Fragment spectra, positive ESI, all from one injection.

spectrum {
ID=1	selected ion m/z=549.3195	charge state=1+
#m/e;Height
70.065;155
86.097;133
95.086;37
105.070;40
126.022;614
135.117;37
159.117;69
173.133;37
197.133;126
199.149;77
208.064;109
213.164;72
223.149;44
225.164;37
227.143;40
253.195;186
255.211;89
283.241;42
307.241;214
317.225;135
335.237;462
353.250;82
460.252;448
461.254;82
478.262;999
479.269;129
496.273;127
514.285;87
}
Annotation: Ion C26H49N2O8S+, likely [M+NH4]+ of C26H45NO8S; structure open. Likely class: Steroids and steroid derivatives. Retention 3.8 min.
Fragment ions: 70.065 C4H8N+; 86.097 C5H12N+; 105.070 C8H9+; 126.022 C2H8NO3S+; 159.117 C12H15+; 197.133 C15H17+; 199.149 C15H19+; 208.064 C7H14NO4S+; 213.164 C16H21+; 223.149 C17H19+; 253.195 C19H25+; 255.211 C19H27+; 283.241 C21H31+; 317.225 C16H33N2O2S+; 353.250 C21H37O2S+ loss of C5H12N2O6; 460.252 C26H38NO4S+ loss of H11NO4; 478.262 C26H40NO5S+ loss of H9NO3; 496.273 C26H42NO6S+ loss of 2 H2O + NH3; 514.285 C26H44NO7S+ loss of H2O + NH3
Chance of each structure for C26H45NO8S [M+NH4]+: CC(CCC(=O)NCCS(=O)(=O)O)C1CCC2C3C(O)CC4C(O)C(O)CCC4(C)C3CC(O)C12C, p=7%; CC(CCC(=O)NCCS(=O)(=O)O)C1CCC2(O)C3C(O)CC4CC(O)CC(O)C4(C)C3CCC12C, p=5%; something else, p=88%

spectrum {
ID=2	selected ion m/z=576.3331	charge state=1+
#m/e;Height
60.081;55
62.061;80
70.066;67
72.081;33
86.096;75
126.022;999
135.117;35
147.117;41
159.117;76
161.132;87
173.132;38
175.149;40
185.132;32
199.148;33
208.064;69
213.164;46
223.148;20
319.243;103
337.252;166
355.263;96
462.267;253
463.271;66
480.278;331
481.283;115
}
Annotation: By mass alone: 161.132 C12H17+, 159.117 C12H15+, 86.096 C5H12N+, 70.066 C4H8N+, 62.061 C2H8NO+, 60.081 C3H10N+. Formula candidates: C32H50NO6S+, score 0.15. Retention 3.8 min.

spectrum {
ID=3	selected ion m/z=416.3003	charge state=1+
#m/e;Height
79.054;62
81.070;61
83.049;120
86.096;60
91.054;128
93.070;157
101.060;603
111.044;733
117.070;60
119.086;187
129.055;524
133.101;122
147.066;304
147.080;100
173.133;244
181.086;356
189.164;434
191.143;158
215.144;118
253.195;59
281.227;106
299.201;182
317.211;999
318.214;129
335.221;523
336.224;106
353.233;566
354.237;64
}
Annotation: Ion C22H42NO6+, likely [M+NH4]+ of C22H38O6; structure open. Retention 3.9 min.
Fragment ions: 79.054 C6H7+; 81.070 C6H9+; 83.049 C5H7O+; 91.054 C7H7+; 93.070 C7H9+; 101.060 C5H9O2+; 111.044 C6H7O2+; 117.070 C9H9+; 119.086 C9H11+; 129.055 C6H9O3+; 133.101 C10H13+; 147.066 C6H11O4+; 147.080 C10H11O+; 173.133 C13H17+; 181.086 C10H13O3+; 189.164 C14H21+; 191.143 C13H19O+; 215.144 C15H19O+; 253.195 C19H25+ loss of C3H17NO6; 281.227 C21H29+ loss of CH13NO6; 299.201 C20H27O2+ loss of C2H15NO4; 317.211 C20H29O3+ loss of C2H13NO3; 335.221 C20H31O4+ loss of C2H11NO2; 353.233 C20H33O5+ loss of C2H9NO

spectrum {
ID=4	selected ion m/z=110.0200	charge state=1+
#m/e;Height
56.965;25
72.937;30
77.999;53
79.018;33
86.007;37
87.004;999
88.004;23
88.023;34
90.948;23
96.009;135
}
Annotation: Probably not a sample metabolite as such: magnesium adduct ion, MgC2H4N3O+. Retention 3.8 min.

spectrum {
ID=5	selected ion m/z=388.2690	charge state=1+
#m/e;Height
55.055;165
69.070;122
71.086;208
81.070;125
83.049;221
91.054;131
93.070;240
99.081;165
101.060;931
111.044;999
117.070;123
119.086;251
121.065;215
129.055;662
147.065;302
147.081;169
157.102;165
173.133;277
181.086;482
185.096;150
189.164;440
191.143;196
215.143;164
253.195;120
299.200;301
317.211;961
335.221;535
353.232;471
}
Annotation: [M+NH4]+ of C20H34O6; best candidate, uncertain: 6-keto-PGF1a, CCCCCC(O)C=CC1C(O)CC(O)C1CC(=O)CCCCC(=O)O. Likely class: Fatty Acyls. Retention 3.9 min.
Fragment ions: 55.055 C4H7+; 69.070 C5H9+; 71.086 C5H11+; 81.070 C6H9+; 83.049 C5H7O+; 91.054 C7H7+; 93.070 C7H9+; 99.081 C6H11O+; 101.060 C5H9O2+; 111.044 C6H7O2+; 117.070 C9H9+; 119.086 C9H11+; 121.065 C8H9O+; 129.055 C6H9O3+; 147.065 C6H11O4+; 147.081 C10H11O+; 157.102 C12H13+; 173.133 C13H17+; 181.086 C10H13O3+; 185.096 C13H13O+; 189.164 C14H21+ loss of C6H17NO6; 191.143 C13H19O+ loss of C7H19NO5; 253.195 C19H25+ loss of CH13NO6; 299.200 C20H27O2+ loss of H11NO4; 317.211 C20H29O3+ loss of H9NO3; 335.221 C20H31O4+ loss of 2 H2O + NH3; 353.232 C20H33O5+ loss of H2O + NH3
Chance of each structure for C20H34O6 [M+NH4]+: 6-keto-PGF1a, CCCCCC(O)C=CC1C(O)CC(O)C1CC(=O)CCCCC(=O)O, p=60%; CCCCCC(O)C=CC1C(O)CC2OC(C(O)CCCC(=O)O)CC21, p=5%; CCCCCC=CCC(O)C=CC(O)C1CC(O)C(CCCC(=O)O)O1, p=4%; something else, p=31%

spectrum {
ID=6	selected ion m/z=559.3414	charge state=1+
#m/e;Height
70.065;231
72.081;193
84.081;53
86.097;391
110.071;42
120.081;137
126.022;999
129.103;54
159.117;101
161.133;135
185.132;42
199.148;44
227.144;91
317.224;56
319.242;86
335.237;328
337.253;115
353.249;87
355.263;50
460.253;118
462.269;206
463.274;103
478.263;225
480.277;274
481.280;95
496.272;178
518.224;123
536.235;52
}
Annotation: Ion C28H51N2O7S+, likely [M+H]+ of C28H50N2O7S; structure open. Likely class: Steroids and steroid derivatives. A better scan would help confirm this. Retention 3.8 min.
Fragment ions: 70.065 C4H8N+; 72.081 C4H10N+; 84.081 C5H10N+; 86.097 C5H12N+; 120.081 C8H10N+; 126.022 C2H8NO3S+; 129.103 C6H13N2O+; 159.117 C12H15+; 161.133 C12H17+; 185.132 C14H17+; 199.148 C15H19+; 227.144 C16H19O+; 317.224 C19H29N2O2+; 319.242 C16H35N2O2S+; 335.237 C16H35N2O3S+; 337.253 C16H37N2O3S+; 353.249 C16H37N2O4S+; 460.253 C26H38NO4S+ loss of C2H13NO3; 462.269 C26H40NO4S+ loss of C2H11NO3; 478.263 C26H40NO5S+ loss of C2H11NO2; 480.277 C26H42NO5S+ loss of C2H9NO2; 496.272 C26H42NO6S+ loss of C2H9NO
Chance of each structure for C28H50N2O7S [M+H]+: CC(CCC(=O)NCCCCN)C1CCC2C3C(O)CC4CC(OS(=O)(=O)O)CCC4(C)C3CC(O)C12C (in silico), p=14%; CC(CCC(=O)NCCCCN)C1CCC2C3C(O)CC4CC(O)CCC4(C)C3CC(OS(=O)(=O)O)C12C (in silico), p=3%; something else, p=83%

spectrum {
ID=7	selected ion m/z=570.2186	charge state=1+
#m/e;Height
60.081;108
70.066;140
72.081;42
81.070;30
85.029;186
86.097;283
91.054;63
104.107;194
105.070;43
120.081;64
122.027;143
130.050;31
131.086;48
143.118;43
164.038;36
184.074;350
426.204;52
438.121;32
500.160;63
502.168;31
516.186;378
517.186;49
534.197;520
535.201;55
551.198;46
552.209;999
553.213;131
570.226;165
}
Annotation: Precursor loses H2O to 552.209, 2 H2O to 534.197, 3 H2O to 516.186. By mass alone: 120.081 C8H10N+, 104.107 C5H14NO+, 91.054 C7H7+, 86.097 C5H12N+, 85.029 C4H5O2+, 70.066 C4H8N+, 60.081 C3H10N+. Retention 3.8 min.

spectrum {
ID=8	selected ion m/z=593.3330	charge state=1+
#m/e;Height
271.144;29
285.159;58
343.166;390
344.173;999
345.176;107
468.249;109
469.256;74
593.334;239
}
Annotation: Ion C33H45N4O6+, likely [M+H]+ of C33H44N4O6; structure open. Likely class: Tetrapyrroles and derivatives. Retention 3.8 min.
Fragment ions: 285.159 C17H21N2O2+; 343.166 C19H23N2O4+; 344.173 C19H24N2O4+•; 468.249 C26H34N3O5+ loss of C7H11NO; 593.334 C33H45N4O6+ (precursor)
Chance of each structure for C33H44N4O6 [M+H]+: CCC1=C(C)C(Cc2[nH]c(C=C3N=C(CC4NC(=O)C(C)C4CC)C(C)=C3CCC(=O)O)c(CCC(=O)O)c2C)NC1=O (in silico), p=16%; something else, p=84%
